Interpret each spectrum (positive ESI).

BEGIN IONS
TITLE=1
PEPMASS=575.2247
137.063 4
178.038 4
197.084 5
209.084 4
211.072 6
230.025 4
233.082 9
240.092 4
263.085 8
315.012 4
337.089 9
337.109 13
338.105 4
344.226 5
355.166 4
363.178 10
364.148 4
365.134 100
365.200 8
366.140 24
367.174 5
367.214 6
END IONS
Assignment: C31H36NaO9+; most likely C31H36O9 as [M+Na]+. No structure assigned. This scan alone may not settle the call. Eluted at 3.4 min.
Peak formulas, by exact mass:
  211.072: C12H12NaO2+
  233.082: C13H13O4+
  337.109: C20H17O5+
  367.214: C20H31O6+

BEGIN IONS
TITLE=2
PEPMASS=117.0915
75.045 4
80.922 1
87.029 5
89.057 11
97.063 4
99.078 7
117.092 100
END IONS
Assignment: Ion formula C6H13O2+; adduct and structure open. This scan alone may not settle the call. Eluted at 3.4 min.

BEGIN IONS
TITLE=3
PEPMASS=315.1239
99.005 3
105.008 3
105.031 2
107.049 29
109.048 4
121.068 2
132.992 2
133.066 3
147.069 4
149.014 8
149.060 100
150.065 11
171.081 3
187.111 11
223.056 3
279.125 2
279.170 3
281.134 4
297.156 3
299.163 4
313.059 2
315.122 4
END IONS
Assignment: Likely Diethylene glycol dibenzoate, O=C(OCCOCCOC(=O)c1ccccc1)c1ccccc1 (C18H18O5, [M+H]+). This scan alone may not settle the call. Eluted at 3.5 min.
Chance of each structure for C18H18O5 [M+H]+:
  86% Diethylene glycol dibenzoate, O=C(OCCOCCOC(=O)c1ccccc1)c1ccccc1
  14% other
Peak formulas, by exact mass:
  107.049: C7H7O+ (piece *C(=O)c1ccccc1)
  149.060: C9H9O2+ (piece *CCOC(=O)c1ccccc1)
  187.111: C13H15O+
  315.122: C18H19O5+ (precursor)

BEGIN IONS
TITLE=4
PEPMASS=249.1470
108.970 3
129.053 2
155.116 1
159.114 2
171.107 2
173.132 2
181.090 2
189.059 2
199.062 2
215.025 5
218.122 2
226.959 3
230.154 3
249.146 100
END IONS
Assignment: Ion formula probably C15H21O3+. This scan alone may not settle the call. Eluted at 3.5 min.

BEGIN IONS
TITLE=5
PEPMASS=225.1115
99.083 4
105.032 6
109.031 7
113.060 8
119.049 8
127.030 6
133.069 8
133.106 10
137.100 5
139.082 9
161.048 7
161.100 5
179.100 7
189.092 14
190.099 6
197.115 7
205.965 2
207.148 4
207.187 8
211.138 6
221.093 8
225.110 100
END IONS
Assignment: Ion formula C12H17O4+; adduct and structure open. This scan alone may not settle the call. Eluted at 3.5 min.

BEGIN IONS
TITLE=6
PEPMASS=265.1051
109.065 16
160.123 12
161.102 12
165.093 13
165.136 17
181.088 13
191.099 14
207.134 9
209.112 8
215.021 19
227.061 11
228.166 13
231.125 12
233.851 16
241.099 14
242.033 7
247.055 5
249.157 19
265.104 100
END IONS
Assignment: Ion formula probably C12H18NaO5+. This ion alone may not settle the call. Eluted at 3.5 min.

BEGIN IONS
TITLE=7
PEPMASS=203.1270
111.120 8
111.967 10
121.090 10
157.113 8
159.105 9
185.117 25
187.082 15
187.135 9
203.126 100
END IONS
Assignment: Ion formula C10H19O4+; adduct and structure open. This scan alone may not settle the call. Eluted at 3.5 min.

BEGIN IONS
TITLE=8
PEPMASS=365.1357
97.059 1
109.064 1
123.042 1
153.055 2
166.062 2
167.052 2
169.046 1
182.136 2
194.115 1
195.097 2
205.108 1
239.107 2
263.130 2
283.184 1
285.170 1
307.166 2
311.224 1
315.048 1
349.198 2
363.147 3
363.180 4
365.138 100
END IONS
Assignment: Ion formula C20H22NaO5+; adduct and structure open. This ion alone may not settle the call. Eluted at 3.6 min.

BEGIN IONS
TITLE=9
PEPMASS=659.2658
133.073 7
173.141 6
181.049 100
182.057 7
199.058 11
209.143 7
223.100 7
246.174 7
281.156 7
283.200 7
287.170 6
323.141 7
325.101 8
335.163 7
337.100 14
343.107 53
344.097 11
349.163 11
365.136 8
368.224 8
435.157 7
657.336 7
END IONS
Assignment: C34H43O13+; most likely C34H42O13 as [M+H]+. No structure assigned. This scan alone may not settle the call. Eluted at 3.6 min.
Chance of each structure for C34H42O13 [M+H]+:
  14% COc1cc(C(=O)OCC2OC(OC(CCc3ccc(O)cc3)CC(O)CCc3ccc(O)cc3)C(O)C(O)C2O)cc(OC)c1O (in silico)
  86% other
Peak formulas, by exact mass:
  181.049: C9H9O4+
  281.156: C19H21O2+
  323.141: C24H19O+
  335.163: C22H23O3+
  349.163: C19H25O6+
  365.136: C22H21O5+

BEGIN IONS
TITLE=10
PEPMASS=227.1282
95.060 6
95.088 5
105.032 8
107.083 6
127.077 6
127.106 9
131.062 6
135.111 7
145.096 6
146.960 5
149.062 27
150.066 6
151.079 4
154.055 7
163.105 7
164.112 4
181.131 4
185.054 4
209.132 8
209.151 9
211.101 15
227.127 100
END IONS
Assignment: Ion formula C12H19O4+; adduct and structure open. This scan alone may not settle the call. Eluted at 3.7 min.

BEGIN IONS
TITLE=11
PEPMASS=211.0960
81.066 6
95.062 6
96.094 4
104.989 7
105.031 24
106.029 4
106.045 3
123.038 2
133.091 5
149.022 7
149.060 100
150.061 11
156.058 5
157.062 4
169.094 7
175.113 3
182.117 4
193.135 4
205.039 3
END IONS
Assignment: Likely 2-(2-Hydroxyethoxy)ethyl benzoate, O=C(OCCOCCO)c1ccccc1 (C11H14O4, [M+H]+). Likely class: Benzene and substituted derivatives. This scan alone may not settle the call. Eluted at 3.7 min.
Chance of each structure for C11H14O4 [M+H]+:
  76% 2-(2-Hydroxyethoxy)ethyl benzoate, O=C(OCCOCCO)c1ccccc1
  24% other
Peak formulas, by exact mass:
  149.022: C8H5O3+ loss of C3H10O
  149.060: C9H9O2+ (piece *CCOC(=O)c1ccccc1)

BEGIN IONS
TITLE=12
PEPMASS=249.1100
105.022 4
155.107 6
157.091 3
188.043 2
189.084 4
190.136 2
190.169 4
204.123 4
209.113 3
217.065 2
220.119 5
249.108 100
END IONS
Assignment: Ion formula C12H18NaO4+; adduct and structure open. This ion alone may not settle the call. Eluted at 3.7 min.

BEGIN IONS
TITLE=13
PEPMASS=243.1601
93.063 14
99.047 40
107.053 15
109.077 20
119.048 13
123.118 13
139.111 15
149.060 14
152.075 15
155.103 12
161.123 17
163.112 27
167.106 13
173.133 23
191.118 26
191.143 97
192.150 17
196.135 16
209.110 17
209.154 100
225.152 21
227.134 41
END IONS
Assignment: Ion formula probably C13H23O4+. This scan alone may not settle the call. Eluted at 3.7 min.

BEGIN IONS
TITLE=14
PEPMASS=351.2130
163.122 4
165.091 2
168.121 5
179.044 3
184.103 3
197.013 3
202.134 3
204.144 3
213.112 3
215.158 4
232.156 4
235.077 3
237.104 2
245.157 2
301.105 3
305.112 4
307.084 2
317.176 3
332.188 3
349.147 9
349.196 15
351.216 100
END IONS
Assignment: Ion formula probably C20H31O5+. This scan alone may not settle the call. Eluted at 3.7 min.

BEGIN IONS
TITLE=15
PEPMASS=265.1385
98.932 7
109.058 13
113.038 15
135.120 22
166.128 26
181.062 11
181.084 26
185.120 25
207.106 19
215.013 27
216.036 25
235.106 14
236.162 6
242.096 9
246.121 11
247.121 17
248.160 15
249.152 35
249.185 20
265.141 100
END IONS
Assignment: Ion formula probably C13H22NaO4+. This ion alone may not settle the call. Much of the strong signal is not assigned to this ion. Eluted at 3.7 min.

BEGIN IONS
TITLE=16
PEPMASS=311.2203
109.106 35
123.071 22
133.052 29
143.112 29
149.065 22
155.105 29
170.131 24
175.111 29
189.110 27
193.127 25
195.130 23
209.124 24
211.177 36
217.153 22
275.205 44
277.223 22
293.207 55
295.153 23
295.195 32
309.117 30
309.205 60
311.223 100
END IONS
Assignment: Ion formula probably C18H31O4+. This scan alone may not settle the call. Much of the strong signal is not assigned to this ion. Eluted at 3.8 min.

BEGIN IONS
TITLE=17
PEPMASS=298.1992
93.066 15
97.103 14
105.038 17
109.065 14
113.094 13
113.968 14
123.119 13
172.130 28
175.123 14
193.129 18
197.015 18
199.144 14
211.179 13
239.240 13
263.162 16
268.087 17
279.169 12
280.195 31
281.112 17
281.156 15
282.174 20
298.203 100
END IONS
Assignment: Ion formula probably C16H28NO4+. This scan alone may not settle the call. Much of the strong signal is not assigned to this ion. Eluted at 3.8 min.

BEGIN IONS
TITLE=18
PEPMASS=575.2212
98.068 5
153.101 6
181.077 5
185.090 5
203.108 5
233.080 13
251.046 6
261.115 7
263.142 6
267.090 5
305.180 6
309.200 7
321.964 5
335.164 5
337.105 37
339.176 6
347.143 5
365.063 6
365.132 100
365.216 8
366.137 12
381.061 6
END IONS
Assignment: Ion formula probably C31H36NaO9+. This scan alone may not settle the call. Much of the strong signal is not assigned to this ion. Eluted at 3.8 min.

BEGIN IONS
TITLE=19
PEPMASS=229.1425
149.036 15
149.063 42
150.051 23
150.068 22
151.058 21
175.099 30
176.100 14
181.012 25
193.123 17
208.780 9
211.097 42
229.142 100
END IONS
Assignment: Ion formula C12H21O4+; adduct and structure open. This scan alone may not settle the call. Eluted at 3.8 min.

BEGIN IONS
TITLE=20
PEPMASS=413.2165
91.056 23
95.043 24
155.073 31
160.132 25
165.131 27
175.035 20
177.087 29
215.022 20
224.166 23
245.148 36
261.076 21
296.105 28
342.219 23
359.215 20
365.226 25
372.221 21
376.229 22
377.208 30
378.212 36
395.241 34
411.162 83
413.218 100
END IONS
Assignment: Ion formula probably C19H34NaO8+. This ion alone may not settle the call. Much of the strong signal is not assigned to this ion. Eluted at 3.9 min.

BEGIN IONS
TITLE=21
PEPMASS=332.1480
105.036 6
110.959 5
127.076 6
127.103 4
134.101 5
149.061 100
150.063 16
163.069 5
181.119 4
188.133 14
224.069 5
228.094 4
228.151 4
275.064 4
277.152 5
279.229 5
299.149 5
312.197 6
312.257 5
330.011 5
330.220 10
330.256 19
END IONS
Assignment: Ion formula probably C18H22NO5+. Eluted at 4.0 min.
Peak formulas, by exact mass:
  127.076: C7H11O2+
  149.061: C9H9O2+

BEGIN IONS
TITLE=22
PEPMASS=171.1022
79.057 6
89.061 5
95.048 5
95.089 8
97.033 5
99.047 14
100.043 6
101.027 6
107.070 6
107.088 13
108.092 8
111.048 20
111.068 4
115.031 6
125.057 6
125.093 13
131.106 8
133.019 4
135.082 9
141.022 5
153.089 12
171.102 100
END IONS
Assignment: Ion formula C9H15O3+; adduct and structure open. This scan alone may not settle the call. Eluted at 4.1 min.

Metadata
Sample origin: Homo sapiens
Instrument: maXis
Run details: treatment: decomposition of donor body outdoors; material: skin swab; clinical group: deceased; extract: 80% methanol; method: reverse phase C18, positive ESI, maXis II
Dataset: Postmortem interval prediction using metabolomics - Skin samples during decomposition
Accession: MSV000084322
